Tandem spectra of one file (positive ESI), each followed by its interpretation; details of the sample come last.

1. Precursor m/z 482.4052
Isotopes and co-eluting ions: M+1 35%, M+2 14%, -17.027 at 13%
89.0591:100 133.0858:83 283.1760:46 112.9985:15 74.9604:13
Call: Likely formula C25H52O7 ([M+NH4]+, ion C25H56NO7+). Class: Organooxygen compounds. This scan alone may not settle the call. Confidence 0.87. RT = 1042 s CE 30.
Chance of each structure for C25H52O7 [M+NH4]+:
CCCCCCCCCCCCCOCCOCCOCCOCCOCCOCCO: 25%
CCCCCCCCCCCC(C)OCCOCCOCCOCCOCCOCCO (in silico): 5%
something else: 70%

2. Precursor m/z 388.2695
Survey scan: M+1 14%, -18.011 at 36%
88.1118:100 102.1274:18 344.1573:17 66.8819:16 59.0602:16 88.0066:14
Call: Ion formula probably C20H38NO6+. Another ion of the same compound would help confirm this. Confidence 0.62. RT = 1041 s CE 30.
Peak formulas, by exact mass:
m/z 88.1118 C5H14N+
m/z 102.1274 C6H16N+

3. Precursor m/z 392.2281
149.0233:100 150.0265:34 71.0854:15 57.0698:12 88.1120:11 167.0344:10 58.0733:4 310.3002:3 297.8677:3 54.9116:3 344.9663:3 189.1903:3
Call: By mass alone: 88.1120 C5H14N+, 71.0854 C5H11+, 57.0698 C4H9+. The spectrum may be mixed. RT = 1042 s CE 30.

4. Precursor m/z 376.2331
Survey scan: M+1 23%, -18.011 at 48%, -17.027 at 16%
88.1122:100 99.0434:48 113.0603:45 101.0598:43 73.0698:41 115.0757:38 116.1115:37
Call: Ion formula probably C18H34NO7+. This scan alone may not settle the call. Confidence 0.83. RT = 1041 s CE 30.
Peak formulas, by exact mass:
m/z 88.1122 C5H14N+
m/z 99.0434 C5H7O2+
m/z 101.0598 C5H9O2+
m/z 113.0603 C6H9O2+
m/z 115.0757 C6H11O2+

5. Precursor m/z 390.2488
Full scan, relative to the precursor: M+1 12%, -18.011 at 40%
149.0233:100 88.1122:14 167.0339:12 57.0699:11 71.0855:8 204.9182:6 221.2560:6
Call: By mass alone: 88.1122 C5H14N+, 71.0855 C5H11+, 57.0699 C4H9+. RT = 1042 s CE 30.

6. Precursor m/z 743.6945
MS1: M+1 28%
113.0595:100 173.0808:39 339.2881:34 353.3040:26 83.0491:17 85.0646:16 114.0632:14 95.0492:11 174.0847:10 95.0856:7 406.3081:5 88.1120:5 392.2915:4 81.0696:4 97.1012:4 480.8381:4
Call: Formula candidates: C46H95O4S+ 0.09. By mass alone: 173.0808 C8H13O4+, 113.0595 C6H9O2+, 95.0856 C7H11+, 95.0492 C6H7O+, 88.1120 C5H14N+, 85.0646 C5H9O+, 83.0491 C5H7O+. RT = 1040 s CE 30.

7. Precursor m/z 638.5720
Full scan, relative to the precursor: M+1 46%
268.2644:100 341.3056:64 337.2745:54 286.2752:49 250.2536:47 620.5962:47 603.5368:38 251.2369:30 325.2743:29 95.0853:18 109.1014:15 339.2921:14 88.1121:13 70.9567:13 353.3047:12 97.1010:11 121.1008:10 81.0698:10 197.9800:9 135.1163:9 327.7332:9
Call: Ion formula C39H76NO5+; adduct and structure open. RT = 1039 s CE 30.

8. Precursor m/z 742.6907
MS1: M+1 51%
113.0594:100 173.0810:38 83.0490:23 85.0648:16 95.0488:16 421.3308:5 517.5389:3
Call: Formula candidates: C45H92NO6+ 0.66. If right, neutral C45H88O6, [M+NH4]+. Assuming C45H92NO6+: fragments: 173.0810 C8H13O4+, 113.0594 C6H9O2+, 95.0488 C6H7O+, 85.0648 C5H9O+, 83.0490 C5H7O+. RT = 1040 s CE 30.

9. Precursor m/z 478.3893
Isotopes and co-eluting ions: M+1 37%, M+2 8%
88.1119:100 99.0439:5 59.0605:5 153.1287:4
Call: Ion formula probably C29H52NO4+. Confidence 0.76. RT = 1040 s CE 30.
Peak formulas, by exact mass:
m/z 88.1119 C5H14N+
m/z 99.0439 C5H7O2+

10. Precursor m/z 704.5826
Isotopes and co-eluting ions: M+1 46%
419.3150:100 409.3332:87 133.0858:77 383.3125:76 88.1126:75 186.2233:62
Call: Ion formula C43H78NO6+; adduct and structure open. This scan alone may not settle the call. Confidence 0.93. RT = 1042 s CE 30.
Peak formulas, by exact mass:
m/z 419.3150 C26H43O4+

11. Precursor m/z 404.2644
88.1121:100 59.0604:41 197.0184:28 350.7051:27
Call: Ion formula probably C20H38NO7+. Another ion of the same compound would help confirm this. Confidence 0.75. The spectrum may be mixed. RT = 1042 s CE 30.
Peak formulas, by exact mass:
m/z 88.1121 C5H14N+

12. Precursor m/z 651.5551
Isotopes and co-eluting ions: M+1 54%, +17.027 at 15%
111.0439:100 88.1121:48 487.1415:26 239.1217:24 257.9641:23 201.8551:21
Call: Ion formula C40H75O6+; adduct and structure open. This scan alone may not settle the call. Some main peaks are unassigned, so the spectrum may be mixed. RT = 1039 s CE 30.

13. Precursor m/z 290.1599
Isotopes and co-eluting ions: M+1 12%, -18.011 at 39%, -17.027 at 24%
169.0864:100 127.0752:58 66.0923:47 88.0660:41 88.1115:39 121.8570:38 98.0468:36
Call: Ion formula probably C13H24NO6+. Confidence 0.59. RT = 1042 s CE 30.
Peak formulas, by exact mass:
m/z 88.1115 C5H14N+
m/z 127.0752 C7H11O2+
m/z 169.0864 C9H13O3+

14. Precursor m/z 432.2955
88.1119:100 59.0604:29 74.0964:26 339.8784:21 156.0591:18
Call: Ion formula probably C22H42NO7+. This scan alone may not settle the call. Confidence 0.71. The spectrum may be mixed. RT = 1039 s CE 30.
Peak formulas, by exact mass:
m/z 74.0964 C4H12N+
m/z 88.1119 C5H14N+

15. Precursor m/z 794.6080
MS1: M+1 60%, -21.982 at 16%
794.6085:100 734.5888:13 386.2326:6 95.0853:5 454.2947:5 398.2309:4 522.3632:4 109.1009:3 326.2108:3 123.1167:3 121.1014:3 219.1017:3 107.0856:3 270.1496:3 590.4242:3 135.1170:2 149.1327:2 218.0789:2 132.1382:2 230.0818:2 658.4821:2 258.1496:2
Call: By mass alone: 149.1327 C11H17+, 135.1170 C10H15+, 132.1382 C7H18NO+, 123.1167 C9H15+, 121.1014 C9H13+, 109.1009 C8H13+, 107.0856 C8H11+, 95.0853 C7H11+. RT = 1039 s CE 30.

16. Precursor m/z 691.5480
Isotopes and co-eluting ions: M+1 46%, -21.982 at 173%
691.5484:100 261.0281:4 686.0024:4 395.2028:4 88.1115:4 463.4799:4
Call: Ion formula C40H76NaO7+; adduct and structure open. Another ion of the same compound would help confirm this. RT = 1039 s CE 30.

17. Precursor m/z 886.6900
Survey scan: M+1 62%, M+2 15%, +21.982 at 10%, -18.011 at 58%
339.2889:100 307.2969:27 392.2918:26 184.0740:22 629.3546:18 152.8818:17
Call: Likely formula C50H96NO9P ([M+H]+, ion C50H97NO9P+). Confidence 0.75. RT = 1039 s CE 30.
Peak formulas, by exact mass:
m/z 184.0740 C5H15NO4P+
m/z 339.2889 C21H39O3+
m/z 392.2918 C20H43NO4P+

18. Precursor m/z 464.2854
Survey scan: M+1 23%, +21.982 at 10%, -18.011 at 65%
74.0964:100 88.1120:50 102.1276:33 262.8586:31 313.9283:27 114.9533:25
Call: Ion formula probably C22H42NO9+. Another ion of the same compound would help confirm this. Confidence 0.86. RT = 1043 s CE 30.
Peak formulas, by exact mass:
m/z 74.0964 C4H12N+
m/z 88.1120 C5H14N+
m/z 102.1276 C6H16N+

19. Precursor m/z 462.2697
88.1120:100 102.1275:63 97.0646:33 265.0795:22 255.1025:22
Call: Formula candidates: C22H40NO9+ 0.84. By mass alone: 102.1275 C6H16N+, 97.0646 C6H9O+, 88.1120 C5H14N+. The spectrum may be mixed. RT = 1039 s CE 30.

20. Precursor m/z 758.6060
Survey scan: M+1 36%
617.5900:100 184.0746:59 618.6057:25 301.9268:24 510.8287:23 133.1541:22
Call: Ion formula probably C43H85NO7P+. RT = 1039 s CE 30.

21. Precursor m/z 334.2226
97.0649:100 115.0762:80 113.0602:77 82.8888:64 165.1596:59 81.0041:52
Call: Ion formula C16H32NO6+; adduct and structure open. This scan alone may not settle the call. The spectrum may be mixed. RT = 1043 s CE 30.

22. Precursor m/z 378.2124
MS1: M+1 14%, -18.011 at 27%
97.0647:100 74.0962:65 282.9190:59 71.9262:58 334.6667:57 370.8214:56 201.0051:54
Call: Ion formula probably C17H32NO8+. This scan alone may not settle the call. Some main peaks are unassigned, so the spectrum may be mixed. RT = 1040 s CE 30.

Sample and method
Species: Caenorhabditis elegans
MS platform: Thermo Orbitrap ID-X Tribrid
This injection: material: whole worms (day 1 adults); genotype: osm-8(dr170) ptr-23(dr180) double mutant; method: positive mode lipidomics, C18; medium: NGM plates with OP50, 51 mM NaCl; time: day 1 adult; chromatography: Reversed phase; Thermo Accucore Vanquish C18+ UHPLC (100 x 2.1mm, 1.5um)
Data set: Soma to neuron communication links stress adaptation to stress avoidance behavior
